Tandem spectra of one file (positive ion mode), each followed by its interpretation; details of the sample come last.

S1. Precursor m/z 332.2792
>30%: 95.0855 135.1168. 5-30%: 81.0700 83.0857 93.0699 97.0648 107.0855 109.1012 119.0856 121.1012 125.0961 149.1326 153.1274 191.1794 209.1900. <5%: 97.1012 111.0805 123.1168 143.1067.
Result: C18H38NO4+; most likely C18H34O4 as [M+NH4]+. No structure assigned. (p = 0.89). RT = 9.7 min.
Possible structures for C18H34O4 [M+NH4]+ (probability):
  0.29 CC(C)CC(C)(C#CC(C)(CC(C)C)OCCO)OCCO
  0.71 something else
Assigned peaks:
  81.0700 C6H9+
  83.0857 C6H11+
  93.0699 C7H9+
  95.0855 C7H11+
  97.0648 C6H9O+
  107.0855 C8H11+
  109.1012 C8H13+
  119.0856 C9H11+
  121.1012 C9H13+
  123.1168 C9H15+
  125.0961 C8H13O+
  135.1168 C10H15+
  149.1326 C11H17+
  153.1274 C10H17O+

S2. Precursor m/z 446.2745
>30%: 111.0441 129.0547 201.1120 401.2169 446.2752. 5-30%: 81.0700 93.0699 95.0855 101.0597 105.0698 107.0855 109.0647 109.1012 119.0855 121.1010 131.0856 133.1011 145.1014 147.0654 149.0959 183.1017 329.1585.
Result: C22H40NO8+; most likely C22H36O8 as [M+NH4]+. No structure assigned. This scan alone may not settle the call. (p = 0.87). RT = 9.8 min.
Assigned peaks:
  81.0700 C6H9+
  93.0699 C7H9+
  95.0855 C7H11+
  101.0597 C5H9O2+
  105.0698 C8H9+
  107.0855 C8H11+
  109.0647 C7H9O+
  109.1012 C8H13+
  111.0441 C6H7O2+
  119.0855 C9H11+
  121.1010 C9H13+
  129.0547 C6H9O3+
  131.0856 C10H11+
  133.1011 C10H13+
  145.1014 C11H13+
  147.0654 C6H11O4+
  149.0959 C10H13O+
  183.1017 C10H15O3+
  201.1120 C10H17O4+
  329.1585 C16H25O7+
  401.2169 C20H33O8+
  446.2752 C22H40NO8+ (precursor)

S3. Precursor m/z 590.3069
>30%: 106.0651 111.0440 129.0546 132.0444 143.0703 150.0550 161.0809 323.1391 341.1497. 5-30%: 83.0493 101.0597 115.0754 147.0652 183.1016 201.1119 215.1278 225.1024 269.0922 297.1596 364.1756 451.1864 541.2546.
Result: C30H44N3O9+; most likely C30H40N2O9 as [M+NH4]+. No structure assigned. (p = 0.88). RT = 9.8 min.
Assigned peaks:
  83.0493 C5H7O+
  101.0597 C5H9O2+
  106.0651 C7H8N+
  111.0440 C6H7O2+
  115.0754 C6H11O2+
  129.0546 C6H9O3+
  132.0444 C8H6NO+
  143.0703 C7H11O3+
  147.0652 C6H11O4+
  150.0550 C8H8NO2+
  161.0809 C7H13O4+
  183.1016 C10H15O3+
  201.1119 C10H17O4+
  215.1278 C11H19O4+
  225.1024 C14H13N2O+
  269.0922 C15H13N2O3+
  297.1596 C18H21N2O2+
  323.1391 C19H19N2O3+
  341.1497 C19H21N2O4+
  364.1756 C19H26NO6+
  541.2546 C29H37N2O8+

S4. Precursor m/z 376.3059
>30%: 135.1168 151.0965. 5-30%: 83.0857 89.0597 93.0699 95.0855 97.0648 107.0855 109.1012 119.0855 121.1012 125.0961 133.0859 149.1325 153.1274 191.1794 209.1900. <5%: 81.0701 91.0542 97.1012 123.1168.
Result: Ranked ion formulas (unconfirmed): C20H42NO5+, score 0.87. If C20H42NO5+: main product ions: 191.1794 C14H23+, 153.1274 C10H17O+, 151.0965 C6H15O4+, 149.1325 C11H17+, 135.1168 C10H15+, 125.0961 C8H13O+, 121.1012 C9H13+, 119.0855 C9H11+, 109.1012 C8H13+, 107.0855 C8H11+, 97.0648 C6H9O+, 95.0855 C7H11+, 93.0699 C7H9+, 83.0857 C6H11+. RT = 9.8 min

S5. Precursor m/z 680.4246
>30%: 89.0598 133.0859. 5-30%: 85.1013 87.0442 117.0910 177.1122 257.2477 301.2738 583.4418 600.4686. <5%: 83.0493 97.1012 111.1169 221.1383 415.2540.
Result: Tentatively CCCCCCCCCCCCOCCOCCOCCOCCOCCOCCOCCOCCOCCOS(=O)(=O)O or a related isomer (C30H62O13S, [M+NH4]+). Likely class: Organic sulfuric acids and derivatives. (p = 0.54). RT = 9.8 min.
Possible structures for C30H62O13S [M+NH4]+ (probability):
  0.54 CCCCCCCCCCCCOCCOCCOCCOCCOCCOCCOCCOCCOCCOS(=O)(=O)O
  0.46 something else
Assigned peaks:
  85.1013 C6H13+
  87.0442 C4H7O2+
  89.0598 C4H9O2+
  97.1012 C7H13+
  117.0910 C6H13O2+
  133.0859 C6H13O3+
  177.1122 C8H17O4+
  257.2477 C16H33O2+
  301.2738 C18H37O3+
  415.2540 C18H39O10+
  583.4418 C30H63O10+

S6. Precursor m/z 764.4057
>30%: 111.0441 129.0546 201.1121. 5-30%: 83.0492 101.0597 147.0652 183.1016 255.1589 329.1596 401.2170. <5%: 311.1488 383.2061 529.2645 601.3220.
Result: C36H62NO16+; most likely C36H58O16 as [M+NH4]+. No structure assigned. (p = 0.83). RT = 9.8 min.
Possible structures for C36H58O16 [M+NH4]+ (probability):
  0.16 O=C(O)CCCCC(=O)OCCCCOC(=O)CCCCC(=O)OCCCCOC(=O)CCCCC(=O)OCCCCOC(=O)CCCCC(=O)O (in silico)
  0.84 something else
Assigned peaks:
  83.0492 C5H7O+
  101.0597 C5H9O2+
  111.0441 C6H7O2+
  129.0546 C6H9O3+
  147.0652 C6H11O4+
  183.1016 C10H15O3+
  201.1121 C10H17O4+
  255.1589 C14H23O4+
  329.1596 C16H25O7+
  401.2170 C20H33O8+
  529.2645 C26H41O11+

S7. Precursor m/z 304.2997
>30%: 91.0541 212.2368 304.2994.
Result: [M]+ of C21H38N: Benzododecinium, CCCCCCCCCCCC[N+](C)(C)Cc1ccccc1, or an isomer much like it. Likely class: Benzene and substituted derivatives. (p = 0.97). RT = 9.8 min.
Possible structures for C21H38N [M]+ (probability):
  0.97 Benzododecinium, CCCCCCCCCCCC[N+](C)(C)Cc1ccccc1
  0.03 something else
Assigned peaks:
  91.0541 C7H7+
  212.2368 C14H30N+
  304.2994 C21H38N+ (precursor)

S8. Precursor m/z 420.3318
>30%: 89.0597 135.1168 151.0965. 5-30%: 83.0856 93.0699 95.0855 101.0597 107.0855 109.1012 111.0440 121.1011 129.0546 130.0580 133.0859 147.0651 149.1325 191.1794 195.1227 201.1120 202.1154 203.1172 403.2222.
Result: Ion formula probably C22H46NO6+. This scan alone may not settle the call. (p = 0.89). RT = 9.9 min.
Assigned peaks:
  83.0856 C6H11+
  93.0699 C7H9+
  95.0855 C7H11+
  101.0597 C5H9O2+
  107.0855 C8H11+
  109.1012 C8H13+
  111.0440 C6H7O2+
  121.1011 C9H13+
  129.0546 C6H9O3+
  135.1168 C10H15+
  147.0651 C6H11O4+
  149.1325 C11H17+
  151.0965 C6H15O4+
  191.1794 C14H23+
  195.1227 C8H19O5+
  201.1120 C10H17O4+

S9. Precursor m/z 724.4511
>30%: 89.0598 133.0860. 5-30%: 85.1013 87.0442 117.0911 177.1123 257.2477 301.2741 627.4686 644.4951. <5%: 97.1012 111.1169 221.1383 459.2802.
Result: Tentatively CCCCCCCCCCCCOCCOCCOCCOCCOCCOCCOCCOCCOCCOCCOS(=O)(=O)O or a related isomer (C32H66O14S, [M+NH4]+). (p = 0.66). RT = 9.9 min.
Possible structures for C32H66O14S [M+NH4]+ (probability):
  0.66 CCCCCCCCCCCCOCCOCCOCCOCCOCCOCCOCCOCCOCCOCCOS(=O)(=O)O
  0.34 something else
Assigned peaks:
  85.1013 C6H13+
  87.0442 C4H7O2+
  89.0598 C4H9O2+
  117.0911 C6H13O2+
  133.0860 C6H13O3+
  177.1123 C8H17O4+
  257.2477 C16H33O2+
  301.2741 C18H37O3+
  627.4686 C32H67O11+

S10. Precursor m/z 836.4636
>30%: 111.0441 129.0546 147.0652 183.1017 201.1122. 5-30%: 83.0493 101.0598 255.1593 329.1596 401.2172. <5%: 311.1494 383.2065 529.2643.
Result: C40H70NO17+; most likely C40H66O17 as [M+NH4]+. No structure assigned. (p = 0.81). RT = 9.9 min.
Possible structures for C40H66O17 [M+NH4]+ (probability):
  0.20 O=C(O)CCCCC(=O)OCCCCOC(=O)CCCCC(=O)OCCCCOC(=O)CCCCC(=O)OCCCCOC(=O)CCCCC(=O)OCCCCO (in silico)
  0.80 something else
Assigned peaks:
  83.0493 C5H7O+
  101.0598 C5H9O2+
  111.0441 C6H7O2+
  129.0546 C6H9O3+
  147.0652 C6H11O4+
  183.1017 C10H15O3+
  201.1122 C10H17O4+
  255.1593 C14H23O4+
  329.1596 C16H25O7+
  401.2172 C20H33O8+

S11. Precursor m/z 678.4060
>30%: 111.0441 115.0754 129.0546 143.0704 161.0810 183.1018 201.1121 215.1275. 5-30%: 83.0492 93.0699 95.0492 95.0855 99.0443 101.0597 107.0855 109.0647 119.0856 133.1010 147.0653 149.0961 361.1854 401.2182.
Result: C33H60NO13+; most likely C33H56O13 as [M+NH4]+. No structure assigned. (p = 0.85). RT = 9.9 min.
Assigned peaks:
  83.0492 C5H7O+
  93.0699 C7H9+
  95.0492 C6H7O+
  95.0855 C7H11+
  99.0443 C5H7O2+
  101.0597 C5H9O2+
  107.0855 C8H11+
  109.0647 C7H9O+
  111.0441 C6H7O2+
  115.0754 C6H11O2+
  119.0856 C9H11+
  129.0546 C6H9O3+
  133.1010 C10H13+
  143.0704 C7H11O3+
  147.0653 C6H11O4+
  149.0961 C10H13O+
  161.0810 C7H13O4+
  183.1018 C10H15O3+
  201.1121 C10H17O4+
  215.1275 C11H19O4+
  361.1854 C17H29O8+
  401.2182 C20H33O8+

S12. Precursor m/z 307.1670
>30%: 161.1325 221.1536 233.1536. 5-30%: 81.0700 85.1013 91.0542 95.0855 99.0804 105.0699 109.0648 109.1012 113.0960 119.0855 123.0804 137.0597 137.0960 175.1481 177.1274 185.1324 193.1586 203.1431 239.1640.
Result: Low-mass fragments fit 161.1325 C12H17+, 137.0960 C9H13O+, 123.0804 C8H11O+, 119.0855 C9H11+, 113.0960 C7H13O+, 109.1012 C8H13+, 109.0648 C7H9O+, 105.0699 C8H9+, 99.0804 C6H11O+, 95.0855 C7H11+, 91.0542 C7H7+, 85.1013 C6H13+, 81.0700 C6H9+. RT = 10.0 min

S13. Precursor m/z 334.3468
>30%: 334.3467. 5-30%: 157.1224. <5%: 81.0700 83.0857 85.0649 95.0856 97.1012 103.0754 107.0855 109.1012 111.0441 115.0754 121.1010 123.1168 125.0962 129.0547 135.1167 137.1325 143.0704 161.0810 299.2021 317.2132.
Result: Low-mass fragments fit 137.1325 C10H17+, 135.1167 C10H15+, 129.0547 C6H9O3+, 125.0962 C8H13O+, 123.1168 C9H15+, 121.1010 C9H13+, 115.0754 C6H11O2+, 111.0441 C6H7O2+, 109.1012 C8H13+, 107.0855 C8H11+, 103.0754 C5H11O2+, 97.1012 C7H13+, 95.0856 C7H11+, 85.0649 C5H9O+, 83.0857 C6H11+, 81.0700 C6H9+. RT = 10.1 min

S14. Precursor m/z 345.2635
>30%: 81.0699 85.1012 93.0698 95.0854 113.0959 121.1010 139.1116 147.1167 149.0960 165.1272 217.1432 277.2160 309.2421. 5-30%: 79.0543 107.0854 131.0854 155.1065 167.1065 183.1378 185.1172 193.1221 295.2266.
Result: A weak lead: FA 18:1;O3 methyl ester, C19H36O5, [M+H]+. (p = 0.54). RT = 10.1 min.
Assigned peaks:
  79.0543 C6H7+
  81.0699 C6H9+
  85.1012 C6H13+
  93.0698 C7H9+
  95.0854 C7H11+
  107.0854 C8H11+
  113.0959 C7H13O+
  121.1010 C9H13+
  131.0854 C10H11+
  139.1116 C9H15O+
  147.1167 C11H15+
  149.0960 C10H13O+
  155.1065 C9H15O2+
  165.1272 C11H17O+
  167.1065 C10H15O2+
  183.1378 C11H19O2+
  185.1172 C10H17O3+
  217.1432 C11H21O4+
  277.2160 C18H29O2+
  295.2266 C18H31O3+
  309.2421 C19H33O3+

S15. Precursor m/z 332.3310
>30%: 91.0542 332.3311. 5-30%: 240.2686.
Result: Tentatively Benzyl-dimethyl-tetradecylammonium, CCCCCCCCCCCCCC[N+](C)(C)Cc1ccccc1 or a related isomer (C23H42N, [M]+). (p = 0.66). RT = 10.2 min.
Possible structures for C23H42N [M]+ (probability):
  0.32 Benzyl-dimethyl-tetradecylammonium, CCCCCCCCCCCCCC[N+](C)(C)Cc1ccccc1
  0.68 something else
Assigned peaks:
  91.0542 C7H7+
  240.2686 C16H34N+
  332.3311 C23H42N+ (precursor)

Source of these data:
Source given for the study: environmental samples
Acquired on: Q Exactive
Study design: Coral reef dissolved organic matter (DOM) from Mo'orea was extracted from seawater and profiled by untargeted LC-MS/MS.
Material: seawater DOM (PPL extract)
Setting: coral reef, Mo'orea
Method: Q Exactive LC-MS/MS, PPL extract
Study: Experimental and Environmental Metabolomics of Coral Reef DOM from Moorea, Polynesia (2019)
